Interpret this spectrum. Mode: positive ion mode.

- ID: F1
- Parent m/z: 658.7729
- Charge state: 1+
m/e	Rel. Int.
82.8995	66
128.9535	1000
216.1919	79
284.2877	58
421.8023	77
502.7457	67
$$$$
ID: Reads as inorganic or metal-containing ion. It comes off at 1588 s. Energy setting: 35.

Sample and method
Sample origin: Mus musculus
Mass spectrometer: Thermo Q Exactive Orbitrap
Study design: Atlas of fetal mouse metabolism during mid-to-late gestation in normal and diabetic (Akita) pregnancy using 13C-glucose infusion. Fetal tissues were harvested at several embryonic days and infusion time points. This dataset covers placenta samples from wild type and Akita dams.
This injection: genotype: wild type; method: HILIC, polarity switching, 13C-glucose tracing; material: placenta; chromatography: HILIC; SeQuant ZIC-HILIC (150 x 2.1mm,5um)
Project: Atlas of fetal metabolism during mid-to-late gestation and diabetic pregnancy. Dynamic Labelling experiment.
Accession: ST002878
